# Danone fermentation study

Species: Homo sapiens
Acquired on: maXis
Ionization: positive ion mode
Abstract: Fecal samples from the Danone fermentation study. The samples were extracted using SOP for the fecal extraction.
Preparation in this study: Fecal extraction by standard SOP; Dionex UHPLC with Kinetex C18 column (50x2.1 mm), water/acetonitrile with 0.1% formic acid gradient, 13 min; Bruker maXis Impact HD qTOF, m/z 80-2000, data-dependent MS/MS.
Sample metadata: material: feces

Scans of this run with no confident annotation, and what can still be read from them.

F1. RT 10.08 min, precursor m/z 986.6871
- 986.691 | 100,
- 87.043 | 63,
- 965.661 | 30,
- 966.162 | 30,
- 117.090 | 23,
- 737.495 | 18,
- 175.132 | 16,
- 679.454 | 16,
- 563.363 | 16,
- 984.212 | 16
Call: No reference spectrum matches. No confident formula. Fragments with one fitting formula: 87.043 C4H7O2+.

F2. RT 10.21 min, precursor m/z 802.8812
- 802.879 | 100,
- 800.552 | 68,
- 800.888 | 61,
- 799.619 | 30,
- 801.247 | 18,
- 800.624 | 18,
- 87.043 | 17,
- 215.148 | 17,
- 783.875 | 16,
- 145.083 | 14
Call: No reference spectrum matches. No confident formula. Fragments with one fitting formula: 87.043 C4H7O2+.

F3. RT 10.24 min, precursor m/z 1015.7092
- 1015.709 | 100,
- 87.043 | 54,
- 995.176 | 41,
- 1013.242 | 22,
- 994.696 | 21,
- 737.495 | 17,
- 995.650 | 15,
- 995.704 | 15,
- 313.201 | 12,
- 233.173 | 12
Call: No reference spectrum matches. No confident formula. Neutral losses: HF to 995.704. Fragments with one fitting formula: 87.043 C4H7O2+.

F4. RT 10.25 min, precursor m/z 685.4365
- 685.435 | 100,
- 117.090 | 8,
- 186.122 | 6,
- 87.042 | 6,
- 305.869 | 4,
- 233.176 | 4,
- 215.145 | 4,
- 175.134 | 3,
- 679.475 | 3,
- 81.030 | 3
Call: Tentative composition C42H63NaO4P+. This ion alone may not settle the call.

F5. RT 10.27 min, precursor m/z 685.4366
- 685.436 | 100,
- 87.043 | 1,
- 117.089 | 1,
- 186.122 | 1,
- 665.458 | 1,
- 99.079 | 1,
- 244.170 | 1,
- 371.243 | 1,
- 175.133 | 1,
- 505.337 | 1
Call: Tentative composition C42H63NaO4P+. This ion alone may not settle the call.

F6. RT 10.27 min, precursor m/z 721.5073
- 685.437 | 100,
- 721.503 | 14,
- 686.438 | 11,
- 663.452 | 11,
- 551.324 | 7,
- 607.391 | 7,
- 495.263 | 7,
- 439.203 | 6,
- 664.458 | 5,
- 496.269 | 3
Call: Tentative composition C44H70N2O4P+. This ion alone may not settle the call. Much of the strong signal is not assigned to this ion.

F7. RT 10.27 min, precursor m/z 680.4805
- 663.454 | 100 C42H64O4P+ (NH3 lost),
- 495.265 | 64 C30H40O4P+,
- 664.458 | 50 C42H65O4P+•,
- 365.135 | 49,
- 607.393 | 40 C38H56O4P+ (C4H11N lost),
- 551.329 | 40 C34H48O4P+,
- 439.203 | 39 C26H32O4P+,
- 496.267 | 27,
- 337.103 | 24,
- 383.140 | 23 C22H24O4P+
Call: Likely Tris(2,4-di-tert-butylphenyl)phosphate, CC(C)(C)c1ccc(OP(=O)(Oc2ccc(C(C)(C)C)cc2C(C)(C)C)Oc2ccc(C(C)(C)C)cc2C(C)(C)C)c(C(C)(C)C)c1 (C42H63O4P, [M+NH4]+). Likely class: Organic phosphoric acids and derivatives.
Candidates for C42H63O4P [M+NH4]+, with the chance of each: Tris(2,4-di-tert-butylphenyl)phosphate, CC(C)(C)c1ccc(OP(=O)(Oc2ccc(C(C)(C)C)cc2C(C)(C)C)Oc2ccc(C(C)(C)C)cc2C(C)(C)C)c(C(C)(C)C)c1, p=79%; not listed, p=21%

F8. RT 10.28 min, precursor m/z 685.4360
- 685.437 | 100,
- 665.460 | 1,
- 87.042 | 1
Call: Tentative composition C42H63NaO4P+. This ion alone may not settle the call.

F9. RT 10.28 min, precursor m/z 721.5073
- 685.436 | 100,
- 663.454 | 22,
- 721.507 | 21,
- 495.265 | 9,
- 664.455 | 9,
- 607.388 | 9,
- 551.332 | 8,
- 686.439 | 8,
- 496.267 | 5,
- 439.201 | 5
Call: Tentative composition C44H70N2O4P+. This ion alone may not settle the call. Much of the strong signal is not assigned to this ion.

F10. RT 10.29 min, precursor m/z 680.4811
- 663.455 | 100 C42H64O4P+ (NH3 lost),
- 495.268 | 60,
- 664.457 | 56 C42H65O4P+•,
- 551.329 | 53 C34H48O4P+,
- 439.206 | 38,
- 607.390 | 37 C38H56O4P+ (C4H11N lost),
- 383.142 | 23 C22H24O4P+,
- 365.134 | 19,
- 552.332 | 19,
- 496.269 | 17
Call: Likely Tris(2,4-di-tert-butylphenyl)phosphate, CC(C)(C)c1ccc(OP(=O)(Oc2ccc(C(C)(C)C)cc2C(C)(C)C)Oc2ccc(C(C)(C)C)cc2C(C)(C)C)c(C(C)(C)C)c1 (C42H63O4P, [M+NH4]+). Likely class: Organic phosphoric acids and derivatives.
Candidates for C42H63O4P [M+NH4]+, with the chance of each: Tris(2,4-di-tert-butylphenyl)phosphate, CC(C)(C)c1ccc(OP(=O)(Oc2ccc(C(C)(C)C)cc2C(C)(C)C)Oc2ccc(C(C)(C)C)cc2C(C)(C)C)c(C(C)(C)C)c1, p=77%; not listed, p=23%

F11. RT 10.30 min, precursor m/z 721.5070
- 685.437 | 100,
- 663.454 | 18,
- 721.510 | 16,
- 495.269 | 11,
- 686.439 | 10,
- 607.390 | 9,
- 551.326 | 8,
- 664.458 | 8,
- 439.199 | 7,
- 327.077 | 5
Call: Tentative composition C44H70N2O4P+. This ion alone may not settle the call. Much of the strong signal is not assigned to this ion.

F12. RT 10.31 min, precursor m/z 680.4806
- 663.454 | 100 C42H64O4P+ (NH3 lost),
- 495.265 | 63 C30H40O4P+,
- 551.329 | 49 C34H48O4P+,
- 439.204 | 46 C26H32O4P+,
- 664.457 | 45,
- 607.390 | 38 C38H56O4P+ (C4H11N lost),
- 365.135 | 35,
- 383.139 | 28 C22H24O4P+,
- 552.332 | 20,
- 327.078 | 19
Call: Likely Tris(2,4-di-tert-butylphenyl)phosphate, CC(C)(C)c1ccc(OP(=O)(Oc2ccc(C(C)(C)C)cc2C(C)(C)C)Oc2ccc(C(C)(C)C)cc2C(C)(C)C)c(C(C)(C)C)c1 (C42H63O4P, [M+NH4]+). Likely class: Organic phosphoric acids and derivatives.
Candidates for C42H63O4P [M+NH4]+, with the chance of each: Tris(2,4-di-tert-butylphenyl)phosphate, CC(C)(C)c1ccc(OP(=O)(Oc2ccc(C(C)(C)C)cc2C(C)(C)C)Oc2ccc(C(C)(C)C)cc2C(C)(C)C)c(C(C)(C)C)c1, p=76%; not listed, p=24%

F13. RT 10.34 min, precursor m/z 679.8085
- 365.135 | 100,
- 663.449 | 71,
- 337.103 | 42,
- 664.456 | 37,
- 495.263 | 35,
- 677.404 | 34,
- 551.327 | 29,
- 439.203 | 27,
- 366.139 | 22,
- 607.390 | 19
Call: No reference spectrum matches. No confident formula.

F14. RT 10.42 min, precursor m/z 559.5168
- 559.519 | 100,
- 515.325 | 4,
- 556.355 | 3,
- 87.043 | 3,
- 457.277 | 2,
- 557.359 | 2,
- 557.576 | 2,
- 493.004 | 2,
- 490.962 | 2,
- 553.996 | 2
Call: Tentative composition C34H68N2NaO2+. This ion alone may not settle the call.

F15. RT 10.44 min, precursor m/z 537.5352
- 282.279 | 100 C18H36NO+,
- 537.536 | 48 C34H69N2O2+ (precursor),
- 283.282 | 25,
- 281.294 | 21 C18H37N2+,
- 299.305 | 19 C18H39N2O+,
- 300.304 | 4,
- 284.287 | 3,
- 254.251 | 2,
- 226.951 | 2,
- 282.215 | 2
Call: Tentatively N-[2-(hexadecanoylamino)ethyl]hexadecanamide, CCCCCCCCCCCCCCCC(=O)NCCNC(=O)CCCCCCCCCCCCCCC or a related isomer (C34H68N2O2, [M+H]+). Likely class: Fatty Acyls.
Candidates for C34H68N2O2 [M+H]+, with the chance of each: N-[2-(hexadecanoylamino)ethyl]hexadecanamide, CCCCCCCCCCCCCCCC(=O)NCCNC(=O)CCCCCCCCCCCCCCC, p=68%; not listed, p=32%

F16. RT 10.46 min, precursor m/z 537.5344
- 282.278 | 100 C18H36NO+,
- 537.534 | 45 C34H69N2O2+ (precursor),
- 283.282 | 21,
- 299.305 | 17 C18H39N2O+,
- 281.296 | 12 C18H37N2+,
- 300.311 | 4,
- 310.309 | 1,
- 282.222 | 1,
- 282.197 | 1,
- 254.246 | 1
Call: Tentatively N-[2-(hexadecanoylamino)ethyl]hexadecanamide, CCCCCCCCCCCCCCCC(=O)NCCNC(=O)CCCCCCCCCCCCCCC or a related isomer (C34H68N2O2, [M+H]+). Likely class: Fatty Acyls.
Candidates for C34H68N2O2 [M+H]+, with the chance of each: N-[2-(hexadecanoylamino)ethyl]hexadecanamide, CCCCCCCCCCCCCCCC(=O)NCCNC(=O)CCCCCCCCCCCCCCC, p=68%; not listed, p=32%

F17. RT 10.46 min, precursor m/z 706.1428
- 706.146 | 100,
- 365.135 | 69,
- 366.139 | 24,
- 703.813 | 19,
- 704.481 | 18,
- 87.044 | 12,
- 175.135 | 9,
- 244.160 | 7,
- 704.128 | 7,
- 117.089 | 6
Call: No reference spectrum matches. No confident formula. Fragments with one fitting formula: 87.044 C4H7O2+.

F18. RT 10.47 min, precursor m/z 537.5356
- 282.279 | 100 C18H36NO+,
- 537.535 | 97 C34H69N2O2+ (precursor),
- 299.305 | 26 C18H39N2O+,
- 283.283 | 24,
- 281.295 | 17 C18H37N2+,
- 300.308 | 5,
- 310.315 | 2,
- 284.286 | 2,
- 254.249 | 2
Call: Tentatively N-[2-(hexadecanoylamino)ethyl]hexadecanamide, CCCCCCCCCCCCCCCC(=O)NCCNC(=O)CCCCCCCCCCCCCCC or a related isomer (C34H68N2O2, [M+H]+). Likely class: Fatty Acyls.
Candidates for C34H68N2O2 [M+H]+, with the chance of each: N-[2-(hexadecanoylamino)ethyl]hexadecanamide, CCCCCCCCCCCCCCCC(=O)NCCNC(=O)CCCCCCCCCCCCCCC, p=68%; not listed, p=32%

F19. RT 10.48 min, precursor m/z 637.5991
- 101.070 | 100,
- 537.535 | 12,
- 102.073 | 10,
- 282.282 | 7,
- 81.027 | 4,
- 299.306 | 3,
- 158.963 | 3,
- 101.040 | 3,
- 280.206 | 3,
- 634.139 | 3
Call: Likely inorganic or metal-containing ion. This scan alone may not settle the call.

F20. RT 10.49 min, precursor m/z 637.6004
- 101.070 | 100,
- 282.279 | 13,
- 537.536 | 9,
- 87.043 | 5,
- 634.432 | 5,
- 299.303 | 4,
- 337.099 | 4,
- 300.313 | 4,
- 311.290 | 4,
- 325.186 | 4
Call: Likely inorganic or metal-containing ion. This scan alone may not settle the call.

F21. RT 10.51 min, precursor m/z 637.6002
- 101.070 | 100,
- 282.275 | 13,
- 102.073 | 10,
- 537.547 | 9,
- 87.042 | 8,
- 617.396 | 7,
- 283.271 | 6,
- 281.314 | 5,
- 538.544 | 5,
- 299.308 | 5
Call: Likely inorganic or metal-containing ion. This scan alone may not settle the call.

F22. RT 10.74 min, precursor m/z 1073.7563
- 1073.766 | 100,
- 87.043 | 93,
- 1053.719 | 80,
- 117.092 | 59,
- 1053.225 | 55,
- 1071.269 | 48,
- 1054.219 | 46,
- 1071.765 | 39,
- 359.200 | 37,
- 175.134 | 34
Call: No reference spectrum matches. No confident formula. Fragments with one fitting formula: 117.092 C6H13O2+, 87.043 C4H7O2+.

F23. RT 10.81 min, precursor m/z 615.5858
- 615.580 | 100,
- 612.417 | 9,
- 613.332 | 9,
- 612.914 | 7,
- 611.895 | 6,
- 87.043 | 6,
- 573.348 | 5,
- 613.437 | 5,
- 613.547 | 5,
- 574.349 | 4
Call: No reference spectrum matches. No confident formula. Fragments with one fitting formula: 87.043 C4H7O2+.

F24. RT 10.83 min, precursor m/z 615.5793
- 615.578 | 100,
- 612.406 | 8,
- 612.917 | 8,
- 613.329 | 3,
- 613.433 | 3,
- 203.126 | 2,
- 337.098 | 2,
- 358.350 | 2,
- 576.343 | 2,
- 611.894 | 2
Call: Tentative composition C38H76N2NaO2+. This ion alone may not settle the call.

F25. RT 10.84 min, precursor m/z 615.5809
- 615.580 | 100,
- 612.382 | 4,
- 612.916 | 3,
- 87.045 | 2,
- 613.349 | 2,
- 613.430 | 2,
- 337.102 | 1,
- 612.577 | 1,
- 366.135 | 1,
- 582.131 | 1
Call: Tentative composition C38H76N2NaO2+. This ion alone may not settle the call.

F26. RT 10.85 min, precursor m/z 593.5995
- 310.311 | 100 C20H40NO+,
- 593.596 | 49 C38H77N2O2+ (precursor),
- 327.337 | 30 C20H43N2O+,
- 309.327 | 19 C20H41N2+,
- 311.312 | 17,
- 590.400 | 17,
- 591.404 | 12,
- 277.186 | 7,
- 591.510 | 7,
- 591.453 | 6
Call: Tentatively CCCCCCCCCCCCCCCCCC(=O)NCCNC(=O)CCCCCCCCCCCCCCCCC or a related isomer (C38H76N2O2, [M+H]+). This scan alone may not settle the call.
Candidates for C38H76N2O2 [M+H]+, with the chance of each: CCCCCCCCCCCCCCCCCC(=O)NCCNC(=O)CCCCCCCCCCCCCCCCC, p=62%; CC(C)CCCCCCCCCCCCCCC(=O)NCCNC(=O)CCCCCCCCCCCCCCC(C)C, p=7%; not listed, p=31%

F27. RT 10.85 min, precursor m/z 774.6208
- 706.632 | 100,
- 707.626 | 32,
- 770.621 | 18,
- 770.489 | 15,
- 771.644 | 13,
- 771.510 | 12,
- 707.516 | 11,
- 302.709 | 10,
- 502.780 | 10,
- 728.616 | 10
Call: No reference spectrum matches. No confident formula. Neutral losses: CH2O2 to 728.616.

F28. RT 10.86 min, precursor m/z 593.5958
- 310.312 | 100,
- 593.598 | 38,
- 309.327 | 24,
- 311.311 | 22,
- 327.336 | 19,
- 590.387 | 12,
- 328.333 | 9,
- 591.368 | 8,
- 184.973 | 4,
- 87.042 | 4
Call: The ion is C38H77N2O2+. This scan alone may not settle the call.

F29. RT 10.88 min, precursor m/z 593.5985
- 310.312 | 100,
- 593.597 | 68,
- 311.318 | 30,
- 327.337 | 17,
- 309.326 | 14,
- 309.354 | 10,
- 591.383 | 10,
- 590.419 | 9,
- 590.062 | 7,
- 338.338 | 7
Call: Tentative composition C38H77N2O2+. This scan alone may not settle the call.

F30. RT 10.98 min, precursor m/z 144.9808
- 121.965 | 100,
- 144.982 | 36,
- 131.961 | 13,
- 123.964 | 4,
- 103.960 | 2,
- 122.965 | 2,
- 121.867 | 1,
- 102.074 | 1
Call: Likely inorganic or metal-containing ion.

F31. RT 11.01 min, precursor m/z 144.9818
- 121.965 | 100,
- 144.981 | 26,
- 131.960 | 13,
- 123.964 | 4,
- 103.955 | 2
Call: Likely inorganic or metal-containing ion.

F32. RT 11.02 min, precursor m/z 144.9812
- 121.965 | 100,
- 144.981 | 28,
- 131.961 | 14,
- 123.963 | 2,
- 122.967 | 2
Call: Likely inorganic or metal-containing ion.

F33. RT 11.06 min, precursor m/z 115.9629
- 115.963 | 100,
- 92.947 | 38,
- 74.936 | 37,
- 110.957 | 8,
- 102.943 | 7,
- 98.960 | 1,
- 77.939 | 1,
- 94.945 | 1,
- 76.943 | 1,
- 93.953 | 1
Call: Likely inorganic or metal-containing ion.

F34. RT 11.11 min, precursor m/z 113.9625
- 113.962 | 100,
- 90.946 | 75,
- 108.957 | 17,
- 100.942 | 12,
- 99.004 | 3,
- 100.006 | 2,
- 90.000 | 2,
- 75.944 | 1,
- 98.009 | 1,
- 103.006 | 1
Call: Probably not a sample metabolite as such: iron adduct ion, FeC2H4NO+. This scan alone may not settle the call.
